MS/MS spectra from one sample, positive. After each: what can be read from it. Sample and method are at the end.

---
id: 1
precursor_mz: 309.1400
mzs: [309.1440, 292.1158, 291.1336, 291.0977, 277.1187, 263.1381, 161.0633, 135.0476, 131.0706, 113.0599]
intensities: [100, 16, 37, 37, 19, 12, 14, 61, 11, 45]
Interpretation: No confident match or formula. Observed at 3.3 min.

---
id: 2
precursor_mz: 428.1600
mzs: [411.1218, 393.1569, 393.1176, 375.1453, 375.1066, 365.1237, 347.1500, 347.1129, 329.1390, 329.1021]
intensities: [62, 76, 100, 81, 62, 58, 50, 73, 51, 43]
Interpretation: Reads as metal adduct ion. Observed at 4.0 min.

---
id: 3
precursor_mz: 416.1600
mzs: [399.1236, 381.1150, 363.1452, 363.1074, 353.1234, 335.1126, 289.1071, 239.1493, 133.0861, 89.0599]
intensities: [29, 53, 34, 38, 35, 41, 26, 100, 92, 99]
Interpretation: By mass alone: 133.0861 C6H13O3+, 89.0599 C4H9O2+. Commonly read as 133.0861 (polyethylene glycol unit), 89.0599 (polyethylene glycol unit), though other structures fit. Observed at 3.6 min.

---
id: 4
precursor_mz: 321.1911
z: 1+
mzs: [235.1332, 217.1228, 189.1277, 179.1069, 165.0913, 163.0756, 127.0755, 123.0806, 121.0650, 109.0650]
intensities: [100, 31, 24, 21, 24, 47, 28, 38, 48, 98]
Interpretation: Tentative formulas, best first: C15H29O7+ (score 0.79, explains 92%). The first would be C15H28O7 as [M+H]+. Assuming C15H29O7+: assigned ions: 235.1332 C14H19O3+, 217.1228 C14H17O2+, 189.1277 C13H17O+, 165.0913 C10H13O2+, 163.0756 C10H11O2+, 127.0755 C7H11O2+, 123.0806 C8H11O+, 121.0650 C8H9O+, 109.0650 C7H9O+. Observed at 3.6 min.

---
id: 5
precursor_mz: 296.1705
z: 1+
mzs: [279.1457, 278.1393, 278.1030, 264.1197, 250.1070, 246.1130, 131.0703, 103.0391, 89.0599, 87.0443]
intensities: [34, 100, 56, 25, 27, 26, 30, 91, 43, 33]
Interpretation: Best ion formula, uncertain: C12H26NO7+. Observed at 3.7 min.

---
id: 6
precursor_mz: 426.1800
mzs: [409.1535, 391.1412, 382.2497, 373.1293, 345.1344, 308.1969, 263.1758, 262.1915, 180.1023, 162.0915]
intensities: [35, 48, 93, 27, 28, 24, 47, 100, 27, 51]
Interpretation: Neutral losses: NH3 to 409.1535. Observed at 4.1 min.

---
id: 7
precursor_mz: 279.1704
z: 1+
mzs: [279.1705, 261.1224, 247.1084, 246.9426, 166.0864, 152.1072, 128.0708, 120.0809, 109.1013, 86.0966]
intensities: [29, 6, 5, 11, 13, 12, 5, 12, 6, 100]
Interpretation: [M+H]+ of C15H22N2O3; a weak lead is H-Leu-Phe-OH, CC(C)CC(N)C(=O)NC(Cc1ccccc1)C(=O)O or something close to it. Likely class: Carboxylic acids and derivatives. Observed at 4.3 min.
Chance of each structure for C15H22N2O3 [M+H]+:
H-Leu-Phe-OH, CC(C)CC(N)C(=O)NC(Cc1ccccc1)C(=O)O 0.22
H-Ile-Phe, CCC(C)C(N)C(=O)NC(Cc1ccccc1)C(=O)O 0.07
not listed 0.71
Annotated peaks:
86.0966 C5H12N+ (C10H11NO3 lost)
109.1013 C8H13+ (C7H10N2O3 lost)
120.0809 C8H10N+ (C7H13NO3 lost)
128.0708 C6H10NO2+ (C9H13NO lost)
152.1072 C9H14NO+ (C6H9NO2 lost)
166.0864 C9H12NO2+ (C6H11NO lost)
279.1705 C15H23N2O3+ precursor

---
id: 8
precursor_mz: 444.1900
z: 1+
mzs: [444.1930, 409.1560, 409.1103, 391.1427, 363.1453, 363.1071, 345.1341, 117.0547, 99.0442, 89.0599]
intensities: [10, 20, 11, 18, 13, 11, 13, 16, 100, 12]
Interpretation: By mass alone: 117.0547 C5H9O3+, 99.0442 C5H7O2+, 89.0599 C4H9O2+. Tentative formulas, best first: C19H31N3O7P+ (score 0.17, explains 73%). Observed at 3.9 min.

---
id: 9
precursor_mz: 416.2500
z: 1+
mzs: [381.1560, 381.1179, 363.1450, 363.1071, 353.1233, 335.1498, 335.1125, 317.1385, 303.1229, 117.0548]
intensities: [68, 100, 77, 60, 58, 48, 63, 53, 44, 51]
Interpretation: The ion is C17H38NO10+. Some main peaks are unassigned, so the spectrum may be mixed. Observed at 4.1 min.

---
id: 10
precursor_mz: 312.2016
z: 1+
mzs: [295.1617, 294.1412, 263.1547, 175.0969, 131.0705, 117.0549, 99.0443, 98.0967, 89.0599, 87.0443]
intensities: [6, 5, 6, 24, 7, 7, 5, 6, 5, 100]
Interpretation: Ion C13H30NO7+, likely [M+NH4]+ of C13H26O7; structure open. Observed at 4.0 min.
Annotated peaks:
87.0443 C4H7O2+
89.0599 C4H9O2+
99.0443 C5H7O2+
117.0549 C5H9O3+ (C8H21NO4 lost)
131.0705 C6H11O3+ (C7H19NO4 lost)

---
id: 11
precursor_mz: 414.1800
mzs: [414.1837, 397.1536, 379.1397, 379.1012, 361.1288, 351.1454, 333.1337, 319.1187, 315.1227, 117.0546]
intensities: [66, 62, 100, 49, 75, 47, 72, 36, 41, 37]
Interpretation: Reads as metal adduct ion. Observed at 3.9 min.

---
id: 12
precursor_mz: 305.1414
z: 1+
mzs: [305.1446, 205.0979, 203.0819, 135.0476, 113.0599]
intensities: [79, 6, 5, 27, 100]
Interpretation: By mass alone: 113.0599 C6H9O2+. Tentative formulas, best first: C14H25O5S+ (score 0.48, explains 71%). Observed at 4.2 min.

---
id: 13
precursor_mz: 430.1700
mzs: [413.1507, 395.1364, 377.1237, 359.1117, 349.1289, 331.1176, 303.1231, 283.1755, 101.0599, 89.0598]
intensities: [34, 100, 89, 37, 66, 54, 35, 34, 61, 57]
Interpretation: The ion is C19H28NO10+. Observed at 3.5 min.
Annotated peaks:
89.0598 C4H9O2+
101.0599 C5H9O2+
303.1231 C17H19O5+ (C2H9NO5 lost)
331.1176 C18H19O6+ (CH9NO4 lost)
349.1289 C18H21O7+ (CH7NO3 lost)
377.1237 C19H21O8+ (2 H2O + NH3 lost)

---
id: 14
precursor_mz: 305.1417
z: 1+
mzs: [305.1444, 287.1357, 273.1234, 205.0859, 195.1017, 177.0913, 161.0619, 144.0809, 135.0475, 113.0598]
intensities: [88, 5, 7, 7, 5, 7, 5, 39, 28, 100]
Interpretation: By mass alone: 144.0809 C10H10N+, 113.0598 C6H9O2+. Observed at 4.3 min.

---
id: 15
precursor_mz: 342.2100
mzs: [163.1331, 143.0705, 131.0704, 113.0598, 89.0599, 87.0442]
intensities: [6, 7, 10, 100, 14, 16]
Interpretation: Tentative formulas, best first: C18H32NO3S+ (score 0.64, explains 70%). The first would be C18H31NO3S as [M+H]+. Assuming C18H32NO3S+: fragment formulas: 163.1331 C8H19O3+, 143.0705 C7H11O3+, 131.0704 C6H11O3+, 113.0598 C6H9O2+, 87.0442 C4H7O2+. Observed at 4.0 min.

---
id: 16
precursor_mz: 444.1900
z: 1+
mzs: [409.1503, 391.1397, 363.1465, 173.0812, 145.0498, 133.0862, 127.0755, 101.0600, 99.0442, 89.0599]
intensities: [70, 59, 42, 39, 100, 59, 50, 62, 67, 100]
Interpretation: By mass alone: 173.0812 C8H13O4+, 145.0498 C6H9O4+, 133.0862 C6H13O3+, 127.0755 C7H11O2+, 101.0600 C5H9O2+, 99.0442 C5H7O2+, 89.0599 C4H9O2+. Commonly read as 133.0862 (polyethylene glycol unit), 89.0599 (polyethylene glycol unit), though other structures fit. Observed at 4.2 min.

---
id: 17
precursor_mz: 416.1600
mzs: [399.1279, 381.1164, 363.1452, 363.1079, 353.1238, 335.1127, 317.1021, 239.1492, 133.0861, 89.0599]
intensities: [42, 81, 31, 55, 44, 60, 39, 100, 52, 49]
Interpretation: By mass alone: 133.0861 C6H13O3+, 89.0599 C4H9O2+. Commonly read as 133.0861 (polyethylene glycol unit), 89.0599 (polyethylene glycol unit), though other structures fit. Observed at 3.2 min.

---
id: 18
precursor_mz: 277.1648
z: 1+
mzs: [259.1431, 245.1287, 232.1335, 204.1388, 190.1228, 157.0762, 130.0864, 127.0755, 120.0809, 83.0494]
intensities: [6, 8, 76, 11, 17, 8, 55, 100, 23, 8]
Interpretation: By mass alone: 157.0762 C10H9N2+, 130.0864 C6H12NO2+, 127.0755 C7H11O2+, 120.0809 C8H10N+, 83.0494 C5H7O+. Commonly read as 120.0809 (phenylalanine immonium), though other structures fit. Observed at 4.4 min.

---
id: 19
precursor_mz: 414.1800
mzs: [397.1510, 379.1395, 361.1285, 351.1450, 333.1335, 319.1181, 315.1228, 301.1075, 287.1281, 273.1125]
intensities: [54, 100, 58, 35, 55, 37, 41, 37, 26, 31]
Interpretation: Reads as metal adduct ion. Observed at 4.4 min.

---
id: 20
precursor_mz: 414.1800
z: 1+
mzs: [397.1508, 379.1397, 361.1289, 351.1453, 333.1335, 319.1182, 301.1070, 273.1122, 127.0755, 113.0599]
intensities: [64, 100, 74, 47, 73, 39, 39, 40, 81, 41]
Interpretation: Reads as metal adduct ion. Observed at 4.3 min.

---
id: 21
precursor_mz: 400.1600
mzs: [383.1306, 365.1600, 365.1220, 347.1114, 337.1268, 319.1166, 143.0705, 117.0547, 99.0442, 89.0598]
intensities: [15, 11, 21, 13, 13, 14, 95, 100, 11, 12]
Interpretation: Ion C18H26NO9+, likely [M+NH4]+ of C18H22O9; structure open. Observed at 4.3 min.
Annotated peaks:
89.0598 C4H9O2+
99.0442 C5H7O2+
117.0547 C5H9O3+
143.0705 C7H11O3+

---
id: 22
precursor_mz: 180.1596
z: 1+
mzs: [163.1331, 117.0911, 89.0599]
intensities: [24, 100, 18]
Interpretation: Tentatively Diethylene glycol diethyl ether, CCOCCOCCOCC (C8H18O3, [M+NH4]+). Observed at 4.6 min.
Chance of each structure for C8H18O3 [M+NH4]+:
Diethylene glycol diethyl ether, CCOCCOCCOCC 0.54
2,2-diethoxy-1-methoxypropane, CCOC(C)(COC)OCC 0.11
1,1,2-triethoxyethane, CCOCC(OCC)OCC 0.03
1,1-diethoxy-2-methoxypropane, CCOC(OCC)C(C)OC 0.03
not listed 0.29
Annotated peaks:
89.0599 C4H9O2+ (C4H13NO lost)
117.0911 C6H13O2+ (C2H9NO lost)
163.1331 C8H19O3+ (NH3 lost)

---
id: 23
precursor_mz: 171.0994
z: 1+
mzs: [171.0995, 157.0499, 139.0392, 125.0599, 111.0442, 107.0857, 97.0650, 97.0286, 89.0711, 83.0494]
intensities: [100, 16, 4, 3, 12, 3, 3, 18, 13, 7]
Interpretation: The ion is C7H16NaO3+. Another ion of the same compound would help confirm this. Observed at 3.2 min.

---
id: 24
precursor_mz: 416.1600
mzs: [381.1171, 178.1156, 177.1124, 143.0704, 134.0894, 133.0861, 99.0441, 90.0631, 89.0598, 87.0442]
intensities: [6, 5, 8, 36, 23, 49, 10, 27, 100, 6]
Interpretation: By mass alone: 143.0704 C7H11O3+, 133.0861 C6H13O3+, 99.0441 C5H7O2+, 89.0598 C4H9O2+, 87.0442 C4H7O2+. Commonly read as 133.0861 (polyethylene glycol unit), 89.0598 (polyethylene glycol unit), though other structures fit. Observed at 3.8 min.

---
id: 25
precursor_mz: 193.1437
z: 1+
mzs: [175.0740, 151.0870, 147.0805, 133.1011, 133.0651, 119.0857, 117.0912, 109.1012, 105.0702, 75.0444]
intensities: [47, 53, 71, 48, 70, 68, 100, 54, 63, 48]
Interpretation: Ion C9H21O4+, likely [M+H]+ of C9H20O4; structure open. Observed at 3.5 min.

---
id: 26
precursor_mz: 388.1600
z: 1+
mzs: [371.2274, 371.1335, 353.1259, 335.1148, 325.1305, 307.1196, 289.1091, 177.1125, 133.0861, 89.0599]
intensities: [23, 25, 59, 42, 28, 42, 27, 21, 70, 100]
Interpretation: Ion C17H26NO9+, likely [M+NH4]+ of C17H22O9; structure open. Observed at 3.7 min.

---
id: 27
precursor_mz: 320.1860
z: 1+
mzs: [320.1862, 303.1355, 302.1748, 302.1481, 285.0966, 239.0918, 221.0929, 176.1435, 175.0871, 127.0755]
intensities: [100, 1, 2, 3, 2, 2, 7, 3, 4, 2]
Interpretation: The ion is C18H26NO4+. A better scan would help confirm this. Observed at 3.2 min.

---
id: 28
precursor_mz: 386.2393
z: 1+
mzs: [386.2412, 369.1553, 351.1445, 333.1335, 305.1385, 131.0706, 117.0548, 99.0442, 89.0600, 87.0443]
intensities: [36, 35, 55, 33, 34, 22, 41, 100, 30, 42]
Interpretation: Ion C16H36NO9+, likely [M+NH4]+ of C16H32O9; structure open. Some main peaks are unassigned, so the spectrum may be mixed. Observed at 4.5 min.

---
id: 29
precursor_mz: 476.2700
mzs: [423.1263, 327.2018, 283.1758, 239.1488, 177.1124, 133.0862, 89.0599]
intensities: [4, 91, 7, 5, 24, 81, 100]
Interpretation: Ion C19H42NO12+, likely [M+NH4]+ of C19H38O12; structure open. Observed at 3.2 min.
Chance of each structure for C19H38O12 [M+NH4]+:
OCCOCCOCCOCCOCCOCCOCCOC1OCC(O)C(O)C1O (in silico) 0.14
OCCOCCOCCOCCOCCOCCOCCOC1OC(CO)C(O)C1O (in silico) 0.03
not listed 0.83
Annotated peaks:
89.0599 C4H9O2+
133.0862 C6H13O3+
177.1124 C8H17O4+
239.1488 C10H23O6+
283.1758 C12H27O7+ (C7H15NO5 lost)
327.2018 C14H31O8+ (C5H11NO4 lost)

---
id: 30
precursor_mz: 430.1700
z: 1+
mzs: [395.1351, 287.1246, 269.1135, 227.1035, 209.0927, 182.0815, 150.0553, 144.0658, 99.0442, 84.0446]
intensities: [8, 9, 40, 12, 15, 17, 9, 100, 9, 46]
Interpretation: Best ion formula, uncertain: C19H28NO10+. A better scan would help confirm this. Observed at 3.7 min.
Annotated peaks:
99.0442 C5H7O2+
150.0553 C8H8NO2+
182.0815 C9H12NO3+
395.1351 C19H23O9+ (H2O + NH3 lost)

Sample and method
Source given for the study: environmental samples
Mass spectrometer: Q Exactive
Material: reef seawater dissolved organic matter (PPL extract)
Extract: solid-phase extraction (PPL)
Setting: coral reef, Moorea
Project: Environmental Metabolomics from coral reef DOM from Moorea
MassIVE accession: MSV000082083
